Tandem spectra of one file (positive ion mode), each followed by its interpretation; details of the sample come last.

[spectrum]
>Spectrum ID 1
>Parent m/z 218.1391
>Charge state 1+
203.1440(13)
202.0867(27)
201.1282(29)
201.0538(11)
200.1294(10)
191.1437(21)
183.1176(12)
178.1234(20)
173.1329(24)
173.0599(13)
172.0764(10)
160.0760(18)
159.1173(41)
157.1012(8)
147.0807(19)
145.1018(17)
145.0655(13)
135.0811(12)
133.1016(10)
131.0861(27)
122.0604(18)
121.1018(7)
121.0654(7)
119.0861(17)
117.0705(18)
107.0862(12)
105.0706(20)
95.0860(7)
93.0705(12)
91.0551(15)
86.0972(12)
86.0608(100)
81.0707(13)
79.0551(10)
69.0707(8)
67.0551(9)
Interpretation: Ion formula C10H20NO4+; adduct and structure open. Retention time: 460 s.

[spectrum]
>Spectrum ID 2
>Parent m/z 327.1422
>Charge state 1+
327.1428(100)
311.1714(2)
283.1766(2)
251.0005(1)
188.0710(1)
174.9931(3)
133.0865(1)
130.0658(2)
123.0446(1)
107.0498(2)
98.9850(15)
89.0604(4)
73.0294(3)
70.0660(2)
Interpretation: Small ions: 133.0865 C6H13O3+, 130.0658 C9H8N+, 123.0446 C7H7O2+, 107.0498 C7H7O+, 89.0604 C4H9O2+, 70.0660 C4H8N+. Commonly read as 89.0604 (polyethylene glycol unit), though other structures fit. Retention time: 460 s.

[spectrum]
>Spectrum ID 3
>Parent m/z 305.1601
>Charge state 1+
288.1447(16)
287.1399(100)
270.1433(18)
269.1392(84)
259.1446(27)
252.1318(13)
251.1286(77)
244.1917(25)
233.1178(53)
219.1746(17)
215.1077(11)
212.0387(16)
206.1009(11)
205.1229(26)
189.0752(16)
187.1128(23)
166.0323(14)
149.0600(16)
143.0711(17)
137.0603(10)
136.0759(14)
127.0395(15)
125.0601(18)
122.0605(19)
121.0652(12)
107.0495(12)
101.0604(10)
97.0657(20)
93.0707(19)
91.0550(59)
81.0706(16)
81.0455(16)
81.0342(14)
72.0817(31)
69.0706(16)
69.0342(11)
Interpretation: Losses from the precursor: 2 H2O to 269.1392, 3 H2O to 251.1286. Small ions: 143.0711 C7H11O3+, 127.0395 C6H7O3+, 125.0601 C7H9O2+, 122.0605 C7H8NO+, 101.0604 C5H9O2+, 97.0657 C6H9O+, 93.0707 C7H9+, 91.0550 C7H7+, 81.0706 C6H9+, 81.0455 C4H5N2+, 81.0342 C5H5O+, 69.0706 C5H9+, 69.0342 C4H5O+. Commonly read as 91.0550 (benzyl or tropylium), though other structures fit. Retention time: 461 s.

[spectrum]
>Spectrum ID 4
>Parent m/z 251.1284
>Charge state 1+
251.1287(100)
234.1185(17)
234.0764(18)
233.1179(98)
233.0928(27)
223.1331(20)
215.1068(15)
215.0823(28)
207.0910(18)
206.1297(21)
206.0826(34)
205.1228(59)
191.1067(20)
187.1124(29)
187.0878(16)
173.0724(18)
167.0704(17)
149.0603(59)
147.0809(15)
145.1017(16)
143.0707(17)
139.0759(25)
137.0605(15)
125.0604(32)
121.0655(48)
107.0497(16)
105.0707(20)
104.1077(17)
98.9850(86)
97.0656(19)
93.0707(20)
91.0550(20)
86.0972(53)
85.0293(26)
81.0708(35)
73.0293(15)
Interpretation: Losses from the precursor: H2O to 233.1179, CH2O2 to 205.1228, C2H4O2 to 191.1067, CH2O2 + H2O to 187.1124. Small ions: 147.0809 C10H11O+, 145.1017 C11H13+, 143.0707 C7H11O3+, 137.0605 C8H9O2+, 125.0604 C7H9O2+, 121.0655 C8H9O+, 107.0497 C7H7O+, 105.0707 C8H9+, 104.1077 C5H14NO+, 97.0656 C6H9O+, 93.0707 C7H9+, 91.0550 C7H7+, 86.0972 C5H12N+, 85.0293 C4H5O2+, 81.0708 C6H9+. Commonly read as 104.1077 (choline), 91.0550 (benzyl or tropylium), 86.0972 (leucine or isoleucine immonium), though other structures fit. Retention time: 461 s.

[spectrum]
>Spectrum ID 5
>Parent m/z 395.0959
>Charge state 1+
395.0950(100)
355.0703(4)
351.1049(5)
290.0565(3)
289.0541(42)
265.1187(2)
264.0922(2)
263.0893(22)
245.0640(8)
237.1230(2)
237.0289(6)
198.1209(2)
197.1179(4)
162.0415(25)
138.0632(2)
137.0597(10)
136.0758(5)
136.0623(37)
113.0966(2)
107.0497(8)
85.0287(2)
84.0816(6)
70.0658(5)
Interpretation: Small ions: 162.0415 C6H4N5O+, 136.0623 C5H6N5+, 107.0497 C7H7O+, 84.0816 C5H10N+, 70.0658 C4H8N+. Commonly read as 136.0623 (protonated adenine), 84.0816 (lysine or pipecolate immonium), though other structures fit. Retention time: 461 s.

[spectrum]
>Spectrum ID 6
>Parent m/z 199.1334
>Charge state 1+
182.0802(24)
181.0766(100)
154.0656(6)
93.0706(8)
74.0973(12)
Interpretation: Ion formula probably C11H19O3+. Another ion of the same compound would help confirm this. Some main peaks are unassigned, so the spectrum may be mixed. Retention time: 461 s.

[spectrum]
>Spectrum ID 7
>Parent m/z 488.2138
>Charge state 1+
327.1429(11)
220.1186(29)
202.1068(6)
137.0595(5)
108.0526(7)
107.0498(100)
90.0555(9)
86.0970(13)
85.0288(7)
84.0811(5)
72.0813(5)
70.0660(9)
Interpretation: Ion formula probably C22H34NO11+. The call may need more than this one scan. Retention time: 462 s.
Peak formulas, by exact mass: m/z 85.0288 C4H5O2+ | m/z 107.0498 C7H7O+ | m/z 137.0595 C8H9O2+ | m/z 220.1186 C9H18NO5+

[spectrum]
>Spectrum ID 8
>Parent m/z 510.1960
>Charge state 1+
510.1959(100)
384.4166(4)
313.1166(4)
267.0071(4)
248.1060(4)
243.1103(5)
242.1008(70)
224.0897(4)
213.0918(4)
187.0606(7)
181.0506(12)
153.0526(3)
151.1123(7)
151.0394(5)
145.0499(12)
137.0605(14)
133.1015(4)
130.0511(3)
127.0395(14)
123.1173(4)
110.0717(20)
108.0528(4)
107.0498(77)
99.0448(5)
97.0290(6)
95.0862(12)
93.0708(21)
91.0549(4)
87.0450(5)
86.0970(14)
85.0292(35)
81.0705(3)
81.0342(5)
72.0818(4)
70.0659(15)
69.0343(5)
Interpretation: Small ions: 151.1123 C10H15O+, 151.0394 C8H7O3+, 137.0605 C8H9O2+, 133.1015 C10H13+, 127.0395 C6H7O3+, 110.0717 C5H8N3+, 107.0498 C7H7O+, 99.0448 C5H7O2+, 97.0290 C5H5O2+, 95.0862 C7H11+, 93.0708 C7H9+, 91.0549 C7H7+, 86.0970 C5H12N+, 85.0292 C4H5O2+, 81.0342 C5H5O+, 70.0659 C4H8N+, 69.0343 C4H5O+. Commonly read as 110.0717 (histidine immonium), 86.0970 (leucine or isoleucine immonium), 70.0659 (proline immonium), though other structures fit. Ranked ion formulas (unconfirmed): C28H32NO6S+ (91% of fragment height); C22H33NNaO11+ (91% of fragment height). Retention time: 462 s.

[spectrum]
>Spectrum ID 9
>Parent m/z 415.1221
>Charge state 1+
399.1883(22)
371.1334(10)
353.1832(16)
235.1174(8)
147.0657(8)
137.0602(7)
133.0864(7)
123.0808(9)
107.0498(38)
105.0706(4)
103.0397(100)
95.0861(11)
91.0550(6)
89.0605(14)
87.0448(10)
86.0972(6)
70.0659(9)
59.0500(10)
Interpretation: Losses from the precursor: CO2 to 371.1334. Small ions: 147.0657 C6H11O4+, 133.0864 C6H13O3+, 123.0808 C8H11O+, 107.0498 C7H7O+, 103.0397 C4H7O3+, 95.0861 C7H11+, 91.0550 C7H7+, 89.0605 C4H9O2+, 87.0448 C4H7O2+, 86.0972 C5H12N+, 70.0659 C4H8N+. Retention time: 462 s.

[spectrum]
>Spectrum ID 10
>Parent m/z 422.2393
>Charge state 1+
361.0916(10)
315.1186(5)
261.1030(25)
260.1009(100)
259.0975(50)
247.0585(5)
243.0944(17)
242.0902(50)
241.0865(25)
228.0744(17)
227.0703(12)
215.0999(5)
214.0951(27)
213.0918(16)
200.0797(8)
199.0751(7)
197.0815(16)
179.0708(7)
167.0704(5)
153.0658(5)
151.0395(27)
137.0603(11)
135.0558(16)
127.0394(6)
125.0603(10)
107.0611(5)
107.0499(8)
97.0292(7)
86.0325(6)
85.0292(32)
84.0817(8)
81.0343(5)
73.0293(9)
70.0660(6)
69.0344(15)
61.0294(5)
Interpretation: Ion formula probably C19H36NO9+. The call may need more than this one scan. Some main peaks are unassigned, so the spectrum may be mixed. Retention time: 462 s.

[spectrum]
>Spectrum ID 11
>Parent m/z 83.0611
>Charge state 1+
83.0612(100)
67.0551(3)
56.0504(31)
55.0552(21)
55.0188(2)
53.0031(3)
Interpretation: Ion formula probably C4H7N2+. Retention time: 463 s.
Ranked candidates for C4H6N2 [M+H]+: Fomepizole, Cc1cn[nH]c1 (0.09) | 4-methylimidazole, Cc1cnc[nH]1 (0.07) | 1-Methylimidazole, Cn1ccnc1 (0.05) | 2-Methylimidazole, Cc1ncc[nH]1 (0.04) | something else (0.75)
Peak formulas, by exact mass: m/z 56.0504 C3H6N+ loss of HCN | m/z 83.0612 precursor

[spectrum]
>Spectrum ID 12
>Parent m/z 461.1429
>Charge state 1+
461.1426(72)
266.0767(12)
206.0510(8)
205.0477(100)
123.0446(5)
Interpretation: C21H26NaO10+; most likely C21H26O10 as [M+Na]+. No structure assigned. Retention time: 464 s.
Peak formulas, by exact mass: m/z 123.0446 C7H7O2+ | m/z 205.0477 C9H10NaO4+ | m/z 266.0767 C11H15NaO6+• | m/z 461.1426 precursor

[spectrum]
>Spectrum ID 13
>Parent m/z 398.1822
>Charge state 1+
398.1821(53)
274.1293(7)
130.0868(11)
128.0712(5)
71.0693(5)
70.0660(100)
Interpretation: Small ions: 130.0868 C6H12NO2+, 128.0712 C6H10NO2+, 70.0660 C4H8N+. Commonly read as 70.0660 (proline immonium), though other structures fit. Ranked ion formulas (unconfirmed): C19H28NO8+ (82% of fragment height). Retention time: 464 s.

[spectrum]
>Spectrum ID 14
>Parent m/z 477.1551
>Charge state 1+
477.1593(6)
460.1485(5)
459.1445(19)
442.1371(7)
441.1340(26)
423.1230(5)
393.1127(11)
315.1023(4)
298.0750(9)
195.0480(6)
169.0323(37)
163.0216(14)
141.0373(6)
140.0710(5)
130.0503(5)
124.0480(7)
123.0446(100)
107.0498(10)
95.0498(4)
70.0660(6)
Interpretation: Ion formula probably C19H29N2O10S+. Retention time: 464 s.
Peak formulas, by exact mass: m/z 70.0660 C4H8N+ | m/z 95.0498 C6H7O+ | m/z 107.0498 C7H7O+ | m/z 123.0446 C7H7O2+ | m/z 130.0503 C5H8NO3+ | m/z 140.0710 C7H10NO2+ | m/z 141.0373 C7H9OS+ | m/z 163.0216 C9H7OS+ | m/z 169.0323 C8H9O2S+ | m/z 195.0480 C10H11O2S+ | m/z 298.0750 C13H16NO5S+ | m/z 315.1023 C13H19N2O5S+ | m/z 393.1127 C18H21N2O6S+ loss of CH8O4 | m/z 441.1340 C19H25N2O8S+ loss of 2 H2O | m/z 459.1445 C19H27N2O9S+ loss of H2O | m/z 477.1593 precursor

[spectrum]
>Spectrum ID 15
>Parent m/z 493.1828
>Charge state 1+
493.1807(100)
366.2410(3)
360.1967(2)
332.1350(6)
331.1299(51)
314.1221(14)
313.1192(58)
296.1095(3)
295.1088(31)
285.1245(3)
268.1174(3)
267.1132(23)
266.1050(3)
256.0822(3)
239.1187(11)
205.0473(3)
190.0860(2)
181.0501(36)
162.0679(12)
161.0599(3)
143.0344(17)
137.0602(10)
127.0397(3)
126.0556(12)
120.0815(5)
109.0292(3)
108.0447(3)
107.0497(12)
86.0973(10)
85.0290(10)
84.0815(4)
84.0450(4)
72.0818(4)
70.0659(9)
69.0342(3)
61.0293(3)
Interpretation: Losses from the precursor: C6H10O5 to 331.1299, C6H12O6 to 313.1192. Ranked ion formulas (unconfirmed): C23H29N2O10+ (91% of fragment height). If right, neutral C23H28N2O10, [M+H]+. If C23H29N2O10+: fragment formulas: 331.1299 C17H19N2O5+, 313.1192 C17H17N2O4+, 295.1088 C17H15N2O3+, 285.1245 C16H17N2O3+, 256.0822 C11H14NO6+, 239.1187 C15H15N2O+, 205.0473 C6H9N2O6+, 181.0501 C9H9O4+, 161.0599 C10H9O2+, 143.0344 C6H7O4+, 137.0602 C8H9O2+, 127.0397 C6H7O3+, 126.0556 C6H8NO2+, 120.0815 C8H10N+, 109.0292 C6H5O2+, 108.0447 C6H6NO+, 107.0497 C7H7O+, 86.0973 C5H12N+, 85.0290 C4H5O2+, 84.0815 C5H10N+, 84.0450 C4H6NO+, 72.0818 C4H10N+, 70.0659 C4H8N+, 69.0342 C4H5O+, 61.0293 C2H5O2+. Retention time: 465 s.

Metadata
Organism or sample type: Cyrtopodium glutiniferum
Instrument: Q Exactive Plus
Preparation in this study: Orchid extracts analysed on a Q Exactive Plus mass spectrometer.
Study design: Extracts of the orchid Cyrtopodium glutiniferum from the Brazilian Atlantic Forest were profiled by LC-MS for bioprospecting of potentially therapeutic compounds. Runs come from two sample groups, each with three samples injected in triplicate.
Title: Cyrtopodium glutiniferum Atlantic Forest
